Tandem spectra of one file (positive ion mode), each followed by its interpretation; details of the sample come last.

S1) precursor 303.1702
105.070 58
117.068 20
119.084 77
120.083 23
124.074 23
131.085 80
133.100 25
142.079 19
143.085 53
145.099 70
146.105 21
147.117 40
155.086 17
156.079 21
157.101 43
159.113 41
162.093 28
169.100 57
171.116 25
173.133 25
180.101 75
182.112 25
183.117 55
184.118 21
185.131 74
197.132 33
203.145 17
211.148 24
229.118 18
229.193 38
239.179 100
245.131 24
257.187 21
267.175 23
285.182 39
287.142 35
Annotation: Ion formula probably C17H23N2O3+. This scan alone may not settle the call. tR 278 s.

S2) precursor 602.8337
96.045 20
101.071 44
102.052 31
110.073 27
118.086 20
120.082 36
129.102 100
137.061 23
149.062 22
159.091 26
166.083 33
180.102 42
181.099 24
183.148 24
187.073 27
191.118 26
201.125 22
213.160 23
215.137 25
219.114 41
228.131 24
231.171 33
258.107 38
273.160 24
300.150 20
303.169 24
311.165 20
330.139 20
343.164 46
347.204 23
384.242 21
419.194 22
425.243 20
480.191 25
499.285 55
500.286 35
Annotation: Small ions: 159.091 C10H11N2+, 129.102 C6H13N2O+, 118.086 C5H12NO2+. Possible markers: 159.091 (tryptophan immonium). Formula: undetermined. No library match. tR 299 s.

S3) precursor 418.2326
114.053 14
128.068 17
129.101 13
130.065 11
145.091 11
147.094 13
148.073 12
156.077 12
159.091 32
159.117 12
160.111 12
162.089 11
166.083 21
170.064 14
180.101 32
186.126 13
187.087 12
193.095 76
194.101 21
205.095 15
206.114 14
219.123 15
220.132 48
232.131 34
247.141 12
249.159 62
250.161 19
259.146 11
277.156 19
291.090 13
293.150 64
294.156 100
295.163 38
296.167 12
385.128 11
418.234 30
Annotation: Ion formula probably C22H32N3O5+. Confidence 0.53. tR 282 s.
Annotated peaks: 418.234 C22H32N3O5+ (precursor); 295.163 C15H23N2O4+ (C7H9NO lost); 294.156 C15H22N2O4+•; 293.150 C15H21N2O4+ (C7H11NO lost); 277.156 C20H21O+ (C2H11N3O4 lost); 259.146 C20H19+ (C2H13N3O5 lost); 249.159 C14H21N2O2+ (C8H11NO3 lost); 220.132 C13H18NO2+ (C9H14N2O3 lost); 219.123 C10H19O5+ (C12H13N3 lost); 193.095 C10H13N2O2+; 187.087 C11H11N2O+; 186.126 C13H16N+; 180.101 C10H14NO2+; 160.111 C11H14N+; 159.117 C12H15+; 159.091 C10H11N2+; 130.065 C9H8N+; 129.101 C6H13N2O+

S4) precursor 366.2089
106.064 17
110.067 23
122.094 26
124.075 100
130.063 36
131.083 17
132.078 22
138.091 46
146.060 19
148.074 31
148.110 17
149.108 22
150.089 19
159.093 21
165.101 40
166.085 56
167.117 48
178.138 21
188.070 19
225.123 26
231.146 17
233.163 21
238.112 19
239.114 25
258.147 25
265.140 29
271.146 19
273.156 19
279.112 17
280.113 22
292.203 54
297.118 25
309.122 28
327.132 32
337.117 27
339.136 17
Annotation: Small ions: 138.091 C8H12NO+. Formula: undetermined. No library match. tR 281 s.

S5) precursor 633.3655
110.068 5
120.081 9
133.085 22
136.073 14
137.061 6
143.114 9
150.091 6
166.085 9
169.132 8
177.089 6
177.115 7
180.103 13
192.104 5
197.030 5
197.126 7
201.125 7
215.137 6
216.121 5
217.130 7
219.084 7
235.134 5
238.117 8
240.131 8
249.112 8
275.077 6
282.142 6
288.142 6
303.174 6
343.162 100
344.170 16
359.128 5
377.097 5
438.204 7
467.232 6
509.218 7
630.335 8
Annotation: Small ions: 150.091 C9H12NO+, 133.085 C6H13O3+, 120.081 C8H10N+. Possible markers: 133.085 (polyethylene glycol unit). Formula: undetermined. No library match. tR 294 s.

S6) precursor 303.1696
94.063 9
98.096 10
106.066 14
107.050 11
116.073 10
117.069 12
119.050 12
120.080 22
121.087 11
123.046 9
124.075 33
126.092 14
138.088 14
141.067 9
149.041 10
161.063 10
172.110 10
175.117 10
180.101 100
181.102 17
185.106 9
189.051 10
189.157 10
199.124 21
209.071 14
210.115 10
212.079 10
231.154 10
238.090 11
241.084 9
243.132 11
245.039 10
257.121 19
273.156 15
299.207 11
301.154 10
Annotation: C17H23N2O3+; most likely C17H22N2O3 as [M+H]+. No structure assigned. tR 300 s.

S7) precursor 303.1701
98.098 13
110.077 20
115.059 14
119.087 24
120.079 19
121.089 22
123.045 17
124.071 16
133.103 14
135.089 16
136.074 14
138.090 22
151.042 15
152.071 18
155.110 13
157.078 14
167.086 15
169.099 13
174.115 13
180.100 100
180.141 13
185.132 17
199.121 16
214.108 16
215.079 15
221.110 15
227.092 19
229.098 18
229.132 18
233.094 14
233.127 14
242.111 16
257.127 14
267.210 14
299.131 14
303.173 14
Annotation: Ion formula probably C17H23N2O3+. tR 297 s.

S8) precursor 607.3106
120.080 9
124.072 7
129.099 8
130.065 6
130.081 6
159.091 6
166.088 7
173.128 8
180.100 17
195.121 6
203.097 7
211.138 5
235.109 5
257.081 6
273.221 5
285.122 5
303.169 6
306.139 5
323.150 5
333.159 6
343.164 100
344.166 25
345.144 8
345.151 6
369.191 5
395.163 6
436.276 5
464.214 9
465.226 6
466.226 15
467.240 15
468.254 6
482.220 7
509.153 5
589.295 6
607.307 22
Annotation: Ion formula probably C33H43N4O7+. Confidence 0.62. tR 285 s.
Annotated peaks: 607.307 C33H43N4O7+ (precursor); 467.240 C28H35O6+ (C5H8N4O lost); 465.226 C28H33O6+ (C5H10N4O lost); 464.214 C26H30N3O5+ (C7H13NO2 lost); 436.276 C23H38N3O5+ (C10H5NO2 lost); 345.144 C18H21N2O5+; 343.164 C19H23N2O4+; 333.159 C21H21N2O2+; 303.169 C17H23N2O3+; 285.122 C16H17N2O3+; 273.221 C19H29O+; 211.138 C6H19N4O4+; 195.121 C8H19O5+; 180.100 C10H14NO2+; 173.128 C8H17N2O2+; 159.091 C10H11N2+; 130.065 C9H8N+; 120.080 C8H10N+

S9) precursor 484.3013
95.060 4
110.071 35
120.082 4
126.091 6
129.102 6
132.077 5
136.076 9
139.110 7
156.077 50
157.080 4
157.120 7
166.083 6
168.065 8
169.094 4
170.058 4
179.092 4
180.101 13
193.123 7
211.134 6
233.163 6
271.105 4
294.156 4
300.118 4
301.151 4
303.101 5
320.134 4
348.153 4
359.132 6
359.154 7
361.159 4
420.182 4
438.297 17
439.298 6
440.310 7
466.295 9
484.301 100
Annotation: Mass differences fit CO2 to 440.310. Small ions: 168.065 C8H10NO3+, 129.102 C6H13N2O+, 126.091 C7H12NO+, 110.071 C5H8N3+, 95.060 C5H7N2+. Possible markers: 110.071 (histidine immonium). Formula: undetermined. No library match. tR 302 s.

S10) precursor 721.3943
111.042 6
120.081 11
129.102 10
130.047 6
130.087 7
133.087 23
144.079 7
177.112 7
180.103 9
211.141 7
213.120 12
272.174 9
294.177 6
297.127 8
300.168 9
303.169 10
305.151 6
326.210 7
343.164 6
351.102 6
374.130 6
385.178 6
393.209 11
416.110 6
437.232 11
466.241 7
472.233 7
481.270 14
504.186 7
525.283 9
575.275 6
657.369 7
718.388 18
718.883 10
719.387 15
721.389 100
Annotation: Ion formula probably C43H53N4O6+. This scan alone may not settle the call. Confidence 0.71. tR 303 s.
Annotated peaks: 575.275 C38H39O5+ (C5H14N4O lost); 525.283 C32H37N4O3+ (C11H16O3 lost); 472.233 C29H32N2O4+•; 466.241 C27H34N2O5+•; 416.110 C24H18NO6+; 393.209 C19H29N4O5+; 385.178 C26H25O3+; 374.130 C27H18O2+•; 343.164 C19H23N2O4+; 326.210 C21H28NO2+; 305.151 C21H21O2+; 303.169 C17H23N2O3+; 300.168 C17H22N3O2+; 297.127 C22H17O+; 272.174 C16H22N3O+; 129.102 C6H13N2O+; 111.042 C4H5N3O+•

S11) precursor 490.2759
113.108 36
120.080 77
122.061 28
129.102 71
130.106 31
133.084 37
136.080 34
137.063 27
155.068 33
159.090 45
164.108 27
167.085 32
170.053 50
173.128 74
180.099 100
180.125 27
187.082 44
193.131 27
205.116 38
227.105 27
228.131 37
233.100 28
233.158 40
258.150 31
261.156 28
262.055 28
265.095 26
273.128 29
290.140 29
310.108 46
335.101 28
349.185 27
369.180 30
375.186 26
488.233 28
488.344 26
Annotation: Small ions: 159.090 C10H11N2+, 129.102 C6H13N2O+, 120.080 C8H10N+. Possible markers: 159.090 (tryptophan immonium), 120.080 (phenylalanine immonium). Formula: undetermined. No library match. tR 288 s.

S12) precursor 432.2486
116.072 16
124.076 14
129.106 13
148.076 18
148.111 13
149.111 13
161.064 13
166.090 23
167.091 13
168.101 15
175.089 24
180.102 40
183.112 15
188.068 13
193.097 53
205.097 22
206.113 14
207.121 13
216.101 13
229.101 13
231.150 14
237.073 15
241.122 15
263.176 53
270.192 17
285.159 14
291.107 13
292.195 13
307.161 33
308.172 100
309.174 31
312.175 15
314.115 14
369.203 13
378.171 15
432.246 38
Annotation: Small ions: 148.111 C10H14N+. Formula: undetermined. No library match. tR 292 s.

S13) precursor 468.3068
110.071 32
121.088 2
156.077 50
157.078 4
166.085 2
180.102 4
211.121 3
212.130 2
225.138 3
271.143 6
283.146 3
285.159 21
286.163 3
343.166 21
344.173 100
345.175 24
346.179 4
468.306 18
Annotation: Composition C24H42N3O6+; not identified further. This scan alone may not settle the call. Much of the strong signal is not assigned to this ion. tR 298 s.

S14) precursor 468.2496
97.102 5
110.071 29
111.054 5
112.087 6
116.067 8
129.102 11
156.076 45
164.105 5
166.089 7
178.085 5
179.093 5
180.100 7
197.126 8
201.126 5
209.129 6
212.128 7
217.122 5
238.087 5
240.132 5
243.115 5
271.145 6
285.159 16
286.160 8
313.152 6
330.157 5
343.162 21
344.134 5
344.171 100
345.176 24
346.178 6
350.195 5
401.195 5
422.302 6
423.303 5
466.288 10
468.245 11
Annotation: Small ions: 156.076 C6H10N3O2+, 129.102 C6H13N2O+, 111.054 C5H7N2O+. Formula: undetermined. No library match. tR 295 s.

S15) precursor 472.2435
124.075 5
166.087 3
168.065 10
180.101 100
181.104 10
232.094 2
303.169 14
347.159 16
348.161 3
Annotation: Small ions: 168.065 C8H10NO3+. Tentative formulas, best first: C25H34N3O6+ 0.25. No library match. tR 314 s.

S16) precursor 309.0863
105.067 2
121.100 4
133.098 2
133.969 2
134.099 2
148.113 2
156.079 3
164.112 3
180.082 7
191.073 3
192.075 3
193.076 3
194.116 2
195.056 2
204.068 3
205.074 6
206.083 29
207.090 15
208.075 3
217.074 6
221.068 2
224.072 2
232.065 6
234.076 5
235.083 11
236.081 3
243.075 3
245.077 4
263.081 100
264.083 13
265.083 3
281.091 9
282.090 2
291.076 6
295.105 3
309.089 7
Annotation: Likely Flazin, O=C(O)c1cc2c([nH]c3ccccc32)c(-c2ccc(CO)o2)n1 (C17H12N2O4, [M+H]+). Likely class: Harmala alkaloids. Confidence 0.79. tR 312 s.
Structure candidates for C17H12N2O4 [M+H]+, most likely first: Flazin, O=C(O)c1cc2c([nH]c3ccccc32)c(-c2ccc(CO)o2)n1: 0.79; not listed: 0.21
Annotated peaks: 309.089 C17H13N2O4+ (precursor); 291.076 C17H11N2O3+ (H2O lost); 281.091 C16H13N2O3+ (CO lost); 263.081 C16H11N2O2+ (CH2O2 lost); 207.090 C14H11N2+ (C3H2O4 lost); 206.083 C14H10N2+•; 205.074 C14H9N2+ (C3H4O4 lost)

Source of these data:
The study covers: Homo sapiens, Rattus norvegicus
Mass spectrometer: maXis
Preparation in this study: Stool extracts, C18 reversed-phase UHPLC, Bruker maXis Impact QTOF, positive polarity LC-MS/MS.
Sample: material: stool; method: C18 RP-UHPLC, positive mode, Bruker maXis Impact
Title: Global Stool Dataset - C18-LC-MS/MS Positive polarity
MassIVE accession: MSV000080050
